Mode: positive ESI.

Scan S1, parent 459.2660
197.036 42 C9H10O3P+
263.047 80 C13H12O4P+
291.078 313 C15H16O4P+
347.141 372 C19H24O4P+
403.204 999 C23H32O4P+ loss of C4H8
459.267 244 C27H40O4P+ (precursor)
ID: Best ion formula, uncertain: C27H40O4P+. (p = 0.54). Retention 10.6 min.

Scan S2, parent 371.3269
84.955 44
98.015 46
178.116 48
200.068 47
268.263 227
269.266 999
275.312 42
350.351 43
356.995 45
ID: Best ion formula, uncertain: C21H43N2O3+. This ion alone may not settle the call. Much of the strong signal is not assigned to this ion. Retention 10.3 min.

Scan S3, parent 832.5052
89.060 454 C4H9O2+
105.070 503 C8H9+
121.065 689 C8H9O+
131.070 123 C6H11O3+
133.086 471 C6H13O3+
147.081 146 C10H11O+
177.112 312 C8H17O4+
269.154 233 C18H21O2+
815.478 554 C42H71O15+ loss of NH3
832.503 999 C42H74NO15+ (precursor)
ID: C42H74NO15+; most likely C42H70O15 as [M+NH4]+. No structure assigned. (p = 0.79). Retention 10.2 min.

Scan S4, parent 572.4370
85.101 183 C6H13+
89.060 999 C4H9O2+
133.086 771 C6H13O3+
177.112 306 C8H17O4+
221.139 171 C10H21O5+
273.243 119 C16H33O3+
327.201 122 C14H31O8+
415.254 649 C18H39O10+
555.410 749 C28H59O10+ loss of NH3
572.437 477 C28H62NO10+ (precursor)
ID: [M+NH4]+ of C28H58O10; a weak lead is CCCCCCCCCCOCCOCCOCCOCCOCCOCCOCCOCCOCCO or something close to it. Likely class: Organooxygen compounds. (p = 0.55). Retention 11.3 min.
Structure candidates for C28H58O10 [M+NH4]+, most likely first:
  CCCCCCCCCCOCCOCCOCCOCCOCCOCCOCCOCCOCCO 0.55
  CC(C)CCCCCCCOCCOCCOCCOCCOCCOCCOCCOCCOCCO 0.04
  other 0.41

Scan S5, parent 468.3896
71.085 185 C5H11+
85.101 174 C6H13+
89.060 870
133.086 522
177.112 302
257.247 213 C16H33O2+
283.175 304 C12H27O7+
317.870 62
451.363 999 C24H51O7+ loss of NH3
468.384 65 C24H54NO7+ (precursor)
ID: [M+NH4]+ of C24H50O7; a weak lead is Hexaethylene glycol monododecyl ether, CCCCCCCCCCCCOCCOCCOCCOCCOCCOCCO or something close to it. Likely class: Organooxygen compounds. (p = 0.52). Retention 11.3 min.
Structure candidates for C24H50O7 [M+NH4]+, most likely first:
  Hexaethylene glycol monododecyl ether, CCCCCCCCCCCCOCCOCCOCCOCCOCCOCCO 0.38
  other 0.62

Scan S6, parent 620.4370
89.060 521 C4H9O2+
121.065 234 C8H9O+
127.984 201
133.086 579 C6H13O3+
233.190 368 C16H25O+
277.216 629 C18H29O2+
296.281 209
349.845 206
603.410 963 C32H59O10+ loss of NH3
620.437 999 C32H62NO10+ (precursor)
ID: [M+NH4]+ of C32H58O10; a weak lead is CCCCCCCCc1ccc(OCCOCCOCCOCCOCCOCCOCCOCCOCCO)cc1 or something close to it. (p = 0.50). Retention 11.5 min.
Structure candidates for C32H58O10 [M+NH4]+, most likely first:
  CCCCCCCCc1ccc(OCCOCCOCCOCCOCCOCCOCCOCCOCCO)cc1 0.35
  other 0.65

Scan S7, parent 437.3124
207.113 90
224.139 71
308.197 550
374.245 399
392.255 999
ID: Best ion formula, uncertain: C23H41N4O4+. Retention 10.4 min.

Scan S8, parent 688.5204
85.101 218 C6H13+
89.060 999 C4H9O2+
117.091 268 C6H13O2+
133.086 884 C6H13O3+
177.112 384 C8H17O4+
257.248 298 C16H33O2+
301.272 274
486.395 223
671.493 927 C34H71O12+ loss of NH3
688.519 781 C34H74NO12+ (precursor)
ID: C34H74NO12+; most likely C34H70O12 as [M+NH4]+. No structure assigned. Likely class: Organooxygen compounds. (p = 0.83). Retention 11.5 min.
Structure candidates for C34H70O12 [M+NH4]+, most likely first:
  CCCCCCCCCCCCOCCOCCOCCOCCOCCOCCOCCOCCOCCOCCOCCO 0.48
  other 0.52

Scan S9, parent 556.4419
85.101 191 C6H13+
89.060 934 C4H9O2+
133.086 738 C6H13O3+
177.112 360 C8H17O4+
221.138 72 C10H21O5+
257.247 197 C16H33O2+
301.274 151 C18H37O3+
371.228 169 C16H35O9+
539.416 999 C28H59O9+ loss of NH3
556.443 374 C28H62NO9+ (precursor)
ID: [M+NH4]+ of C28H58O9; a weak lead is Octaethylene glycol monododecyl ether, CCCCCCCCCCCCOCCOCCOCCOCCOCCOCCOCCOCCO or something close to it. Likely class: Organooxygen compounds. (p = 0.53). Retention 11.4 min.
Structure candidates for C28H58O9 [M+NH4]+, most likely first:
  Octaethylene glycol monododecyl ether, CCCCCCCCCCCCOCCOCCOCCOCCOCCOCCOCCOCCO 0.45
  other 0.55

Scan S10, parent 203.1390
86.096 999 C5H12N+
132.102 288 C6H14NO2+ loss of C3H5NO
150.084 55
157.133 58 C8H17N2O+ loss of CH2O2
ID: C9H19N2O3+; most likely C9H18N2O3 as [M+H]+. No structure assigned. Likely class: Carboxylic acids and derivatives. (p = 0.83). Retention 10.8 min.
Structure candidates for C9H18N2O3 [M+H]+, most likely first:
  Ala-Ile, CCC(C)C(NC(=O)C(C)N)C(=O)O 0.40
  Ala-Leu, CC(C)CC(NC(=O)C(C)N)C(=O)O 0.14
  other 0.46

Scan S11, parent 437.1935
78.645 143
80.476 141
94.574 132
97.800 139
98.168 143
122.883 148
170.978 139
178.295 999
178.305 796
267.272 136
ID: The ion is C24H30NaO6+. This ion alone may not settle the call. Much of the strong signal is not assigned to this ion. Retention 10.3 min.

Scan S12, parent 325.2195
71.085 134 C5H11+
137.868 48
139.021 88 C7H7OS+
195.084 89 C11H15OS+
213.094 72 C11H17O2S+
325.219 999 C19H33O2S+ (precursor)
ID: Best ion formula, uncertain: C19H33O2S+. (p = 0.53). Retention 11.1 min.

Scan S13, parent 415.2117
83.923 57
119.085 999 C9H11+
120.089 612
121.092 154
131.123 53
315.851 61
331.288 60
385.311 53
400.469 62
ID: Best ion formula, uncertain: C24H31O6+. (p = 0.66). Retention 10.0 min.
Structure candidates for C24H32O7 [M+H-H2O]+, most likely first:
  Schizandrin, COc1cc2c(c(OC)c1OC)-c1c(cc(OC)c(OC)c1OC)CC(C)(O)C(C)C2 0.18
  other 0.82

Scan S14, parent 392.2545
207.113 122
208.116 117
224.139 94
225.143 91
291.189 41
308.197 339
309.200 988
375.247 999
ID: The ion is C21H34N3O4+. A better scan would help confirm this. Much of the strong signal is not assigned to this ion. Retention 10.4 min.

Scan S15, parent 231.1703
55.054 108 C4H7+
69.070 129 C5H9+
72.081 450 C4H10N+
86.096 999 C5H12N+
231.170 45 C11H23N2O3+ (precursor)
ID: [M+H]+ of C11H22N2O3; a weak lead is H-Ile-Val-OH, CCC(C)C(N)C(=O)NC(C(=O)O)C(C)C or something close to it. Likely class: Carboxylic acids and derivatives. (p = 0.56). Retention 10.1 min.
Structure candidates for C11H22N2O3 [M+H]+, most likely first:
  H-Ile-Val-OH, CCC(C)C(N)C(=O)NC(C(=O)O)C(C)C 0.29
  Leucylvaline, CC(C)CC(N)C(=O)NC(C(=O)O)C(C)C 0.06
  other 0.65

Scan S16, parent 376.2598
78.880 24
209.128 43 C11H17N2O2+
243.940 30
275.175 43 C16H23N2O2+
292.202 37 C16H26N3O2+ loss of C5H8O
293.186 57 C16H25N2O3+ loss of C5H9N
302.186 107 C17H24N3O2+ loss of C4H10O
376.260 999 C21H34N3O3+ (precursor)
ID: [M+H]+ of C21H33N3O3; a weak lead is CC(C)(C)C(=O)Nc1cc(NC(=O)C(C)(C)C)cc(NC(=O)C(C)(C)C)c1 or something close to it. (p = 0.52). Retention 10.9 min.
Structure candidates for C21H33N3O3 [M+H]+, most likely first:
  CC(C)(C)C(=O)Nc1cc(NC(=O)C(C)(C)C)cc(NC(=O)C(C)(C)C)c1 0.43
  other 0.57

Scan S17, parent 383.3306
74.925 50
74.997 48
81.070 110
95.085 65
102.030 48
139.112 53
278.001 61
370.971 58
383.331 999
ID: Best ion formula, uncertain: C27H43O+. Retention 10.7 min.

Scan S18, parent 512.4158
71.085 147 C5H11+
85.101 118 C6H13+
89.060 691 C4H9O2+
133.086 553 C6H13O3+
177.112 199 C8H17O4+
257.248 152 C16H33O2+
301.274 138
327.202 297 C14H31O8+
495.390 999 C26H55O8+ loss of NH3
512.416 174 C26H58NO8+ (precursor)
ID: [M+NH4]+ of C26H54O8; a weak lead is Dodecylheptaglycol, CCCCCCCCCCCCOCCOCCOCCOCCOCCOCCOCCO or something close to it. Likely class: Organooxygen compounds. (p = 0.52). Retention 11.4 min.
Structure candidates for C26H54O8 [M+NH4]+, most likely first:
  Dodecylheptaglycol, CCCCCCCCCCCCOCCOCCOCCOCCOCCOCCOCCO 0.39
  other 0.61

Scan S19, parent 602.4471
89.060 999 C4H9O2+
133.086 727 C6H13O3+
177.113 306 C8H17O4+
215.201 244 C13H27O2+
259.226 365 C15H31O3+
324.080 164
357.866 189
459.279 186 C20H43O11+
585.420 775 C29H61O11+ loss of NH3
602.447 845 C29H64NO11+ (precursor)
ID: Tentatively CCCCCCCCCOCCOCCOCCOCCOCCOCCOCCOCCOCCOCCO (C29H60O11, [M+NH4]+). Likely class: Organooxygen compounds. (p = 0.61). Retention 10.8 min.
Structure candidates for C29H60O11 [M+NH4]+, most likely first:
  CCCCCCCCCOCCOCCOCCOCCOCCOCCOCCOCCOCCOCCO 0.61
  other 0.39

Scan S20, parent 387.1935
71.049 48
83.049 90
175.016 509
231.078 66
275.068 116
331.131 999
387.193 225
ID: Mass differences fit C4H8 to 331.131. By mass alone: 83.049 C5H7O+. Candidate ion formulas, none certain: C19H32O6P+ (96% of fragment height). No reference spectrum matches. Retention 10.0 min.

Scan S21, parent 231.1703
55.054 59 C4H7+
69.070 114 C5H9+
72.081 410 C4H10N+
86.096 999 C5H12N+
ID: [M+H]+ of C11H22N2O3; a weak lead is H-Ile-Val-OH, CCC(C)C(N)C(=O)NC(C(=O)O)C(C)C or something close to it. Likely class: Carboxylic acids and derivatives. (p = 0.56). Retention 11.2 min.
Structure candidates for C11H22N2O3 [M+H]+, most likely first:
  H-Ile-Val-OH, CCC(C)C(N)C(=O)NC(C(=O)O)C(C)C 0.29
  Leucylvaline, CC(C)CC(N)C(=O)NC(C(=O)O)C(C)C 0.06
  other 0.65

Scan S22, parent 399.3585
296.295 999 C19H38NO+
381.292 98
ID: [M+H]+ of C23H46N2O3; a weak lead is pendecamaine, CCCCCCCCCCCCCCCC(=O)NCCC[N+](C)(C)CC(=O)[O-] or something close to it. Likely class: Carboxylic acids and derivatives. (p = 0.60). Retention 11.3 min.
Structure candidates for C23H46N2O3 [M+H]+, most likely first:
  pendecamaine, CCCCCCCCCCCCCCCC(=O)NCCC[N+](C)(C)CC(=O)[O-] 0.60
  other 0.40

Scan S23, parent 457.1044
182.060 19 C12H8NO+
189.037 21 C11H9OS+
216.048 44 C12H10NOS+
228.048 415 C13H10NOS+
229.056 130 C13H11NOS+•
230.064 85 C13H12NOS+
242.064 138 C14H12NOS+
457.105 999 C26H21N2O2S2+ (precursor)
ID: Best ion formula, uncertain: C26H21N2O2S2+. (p = 0.76). Retention 11.1 min.

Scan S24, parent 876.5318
105.070 757 C8H9+
121.065 611 C8H9O+
133.086 757 C6H13O3+
147.080 267 C10H11O+
177.112 249 C8H17O4+
269.153 468 C18H21O2+
271.947 190
477.051 270
859.503 550 C44H75O16+ loss of NH3
876.530 999 C44H78NO16+ (precursor)
ID: Best ion formula, uncertain: C44H78NO16+. (p = 0.71). Retention 10.2 min.
Structure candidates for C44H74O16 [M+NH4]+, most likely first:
  OCCOCCOCCOCCOCCOCCOCCOCCOCCOCCOCCOCCOCCOCCOCCOc1ccc(CCc2ccccc2)cc1 (in silico) 0.06
  CC(c1ccccc1)c1ccc(OCCOCCOCCOCCOCCOCCOCCOCCOCCOCCOCCOCCOCCOCCOCCO)cc1 (in silico) 0.04
  other 0.90

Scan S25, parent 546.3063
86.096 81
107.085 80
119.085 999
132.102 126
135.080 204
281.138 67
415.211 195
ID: Candidate ion formulas, none certain: C30H44NO8+ (82% of fragment height). Under C30H44NO8+: peaks explained: 415.211 C24H31O6+, 281.138 C15H21O5+, 135.080 C9H11O+, 132.102 C6H14NO2+, 119.085 C9H11+, 107.085 C8H11+, 86.096 C5H12N+. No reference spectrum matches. Retention 10.0 min.

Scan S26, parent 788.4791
89.060 593 C4H9O2+
105.070 860 C8H9+
121.065 728 C8H9O+
133.086 787 C6H13O3+
147.080 145 C10H11O+
175.097 149 C8H15O4+
177.112 403 C8H17O4+
269.153 467 C18H21O2+
771.452 682 C40H67O14+ loss of NH3
788.479 999 C40H70NO14+ (precursor)
ID: C40H70NO14+; most likely C40H66O14 as [M+NH4]+. No structure assigned. (p = 0.77). Retention 10.2 min.

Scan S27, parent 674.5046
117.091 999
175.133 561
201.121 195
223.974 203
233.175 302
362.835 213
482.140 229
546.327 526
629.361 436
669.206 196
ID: The ion is C33H72NO12+. A better scan would help confirm this. Retention 10.2 min.

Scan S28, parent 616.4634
85.101 152 C6H13+
89.060 999 C4H9O2+
133.086 698 C6H13O3+
177.112 302 C8H17O4+
371.226 124
397.275 83
429.160 88
459.280 452 C20H43O11+
599.436 454 C30H63O11+ loss of NH3
616.463 564 C30H66NO11+ (precursor)
ID: [M+NH4]+ of C30H62O11; a weak lead is CCCCCCCCCCOCCOCCOCCOCCOCCOCCOCCOCCOCCOCCO or something close to it. Likely class: Organooxygen compounds. (p = 0.54). Retention 11.3 min.
Structure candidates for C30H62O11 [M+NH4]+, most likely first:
  CCCCCCCCCCOCCOCCOCCOCCOCCOCCOCCOCCOCCOCCO 0.54
  other 0.46

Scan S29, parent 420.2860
223.132 87
252.171 456 C13H22N3O2+
336.228 999 C18H30N3O3+ loss of C5H8O
420.286 235 C23H38N3O4+ (precursor)
ID: C23H38N3O4+; most likely C23H37N3O4 as [M+H]+. No structure assigned. (p = 0.72). Retention 10.2 min.

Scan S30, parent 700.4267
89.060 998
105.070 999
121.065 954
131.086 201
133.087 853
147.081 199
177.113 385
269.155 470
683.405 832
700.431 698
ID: Formula: undetermined. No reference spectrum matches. Retention 10.2 min.

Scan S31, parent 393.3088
126.053 218 C4H9NNaO2+
154.860 26
200.083 25
268.264 132 C17H34NO+
290.245 289 C17H33NNaO+
305.864 27
335.304 365 C19H40N2NaO+ loss of C2H2O2
336.992 29
376.260 163
393.309 999 C21H42N2NaO3+ (precursor)
ID: Likely Myristamidopropyl betaine, CCCCCCCCCCCCCC(=O)NCCC[N+](C)(C)CC(=O)[O-] or a close isomer (C21H42N2O3, [M+Na]+). Likely class: Carboxylic acids and derivatives. (p = 0.72). Retention 10.3 min.
Structure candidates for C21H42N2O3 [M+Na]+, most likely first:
  Myristamidopropyl betaine, CCCCCCCCCCCCCC(=O)NCCC[N+](C)(C)CC(=O)[O-] 0.72
  other 0.28

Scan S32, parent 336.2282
72.040 48
101.121 42
223.132 121
252.171 999 C13H22N3O2+ loss of C5H8O
300.004 53
318.345 45
336.228 619 C18H30N3O3+ (precursor)
ID: Best ion formula, uncertain: C18H30N3O3+. (p = 0.68). Retention 10.2 min.

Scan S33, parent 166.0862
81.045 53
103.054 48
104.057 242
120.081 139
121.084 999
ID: The ion is C9H12NO2+. Much of the strong signal is not assigned to this ion. Retention 10.5 min.

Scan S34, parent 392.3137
64.085 18
88.915 20
236.162 181 C12H23NNaO2+
250.178 42 C13H25NNaO2+
392.314 999 C22H43NNaO3+ (precursor)
ID: Best ion formula, uncertain: C22H43NNaO3+. (p = 0.55). Retention 11.5 min.

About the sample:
Species: Bifidobacterium longum
Mass spectrometer: Orbitrap Fusion Lumos
Preparation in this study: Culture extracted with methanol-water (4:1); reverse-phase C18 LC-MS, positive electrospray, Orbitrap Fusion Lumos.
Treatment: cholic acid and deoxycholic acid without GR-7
Extract: methanol-water (4:1)
Material: culture
Method: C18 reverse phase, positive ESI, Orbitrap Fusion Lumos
Time: 8 hours
Title: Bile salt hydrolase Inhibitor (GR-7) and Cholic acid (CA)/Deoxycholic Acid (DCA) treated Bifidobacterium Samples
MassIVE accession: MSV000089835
